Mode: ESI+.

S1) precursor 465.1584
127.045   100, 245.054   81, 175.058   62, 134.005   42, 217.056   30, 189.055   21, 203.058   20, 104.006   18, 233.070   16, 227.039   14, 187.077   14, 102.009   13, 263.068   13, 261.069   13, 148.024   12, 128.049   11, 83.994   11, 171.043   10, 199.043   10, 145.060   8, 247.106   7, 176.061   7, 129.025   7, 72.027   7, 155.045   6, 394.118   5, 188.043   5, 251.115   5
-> Not annotated. It comes off at 24 s.

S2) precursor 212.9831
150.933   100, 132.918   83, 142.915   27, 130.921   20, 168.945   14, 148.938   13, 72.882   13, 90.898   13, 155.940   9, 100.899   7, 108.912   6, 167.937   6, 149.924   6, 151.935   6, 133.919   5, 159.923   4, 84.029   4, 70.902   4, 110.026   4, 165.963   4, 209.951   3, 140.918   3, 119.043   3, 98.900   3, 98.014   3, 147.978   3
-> Reads as inorganic or metal-containing ion. Estimated probability 0.80. It comes off at 94 s.

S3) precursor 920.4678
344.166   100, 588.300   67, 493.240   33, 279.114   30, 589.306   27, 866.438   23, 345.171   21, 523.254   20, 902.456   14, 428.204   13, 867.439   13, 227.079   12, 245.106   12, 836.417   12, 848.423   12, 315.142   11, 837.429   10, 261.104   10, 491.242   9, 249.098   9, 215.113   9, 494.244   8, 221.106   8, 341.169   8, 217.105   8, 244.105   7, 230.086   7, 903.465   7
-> Mass differences fit H2O to 902.456, 3 H2O to 866.438. It comes off at 188 s.

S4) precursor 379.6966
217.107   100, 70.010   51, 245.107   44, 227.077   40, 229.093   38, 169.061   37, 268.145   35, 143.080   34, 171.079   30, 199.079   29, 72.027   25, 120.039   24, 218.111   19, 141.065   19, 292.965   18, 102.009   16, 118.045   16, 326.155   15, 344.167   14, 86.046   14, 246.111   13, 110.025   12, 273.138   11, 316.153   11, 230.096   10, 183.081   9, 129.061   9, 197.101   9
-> Unknown. It comes off at 190 s.

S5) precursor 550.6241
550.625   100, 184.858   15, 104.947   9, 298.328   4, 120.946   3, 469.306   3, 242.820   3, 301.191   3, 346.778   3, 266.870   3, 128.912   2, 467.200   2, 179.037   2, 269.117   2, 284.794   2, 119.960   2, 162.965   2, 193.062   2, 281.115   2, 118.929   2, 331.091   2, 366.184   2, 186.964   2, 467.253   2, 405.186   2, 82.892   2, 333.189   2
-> Reads as inorganic or metal-containing ion. A better scan would help confirm this. Estimated probability 0.66. It comes off at 453 s.

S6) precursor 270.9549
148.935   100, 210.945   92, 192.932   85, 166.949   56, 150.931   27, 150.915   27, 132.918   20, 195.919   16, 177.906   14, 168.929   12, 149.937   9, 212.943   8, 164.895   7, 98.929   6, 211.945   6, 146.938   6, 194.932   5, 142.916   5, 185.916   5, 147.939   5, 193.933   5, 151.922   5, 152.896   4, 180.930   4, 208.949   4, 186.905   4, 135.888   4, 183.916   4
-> Reads as inorganic or metal-containing ion. Estimated probability 0.80. It comes off at 583 s.

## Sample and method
Instrument: impact HD
This injection: extract: 50% methanol-water; run type: medium control; treatment: coffee extract; time: 48 h; medium: diluted BHI; setting: anaerobic
Data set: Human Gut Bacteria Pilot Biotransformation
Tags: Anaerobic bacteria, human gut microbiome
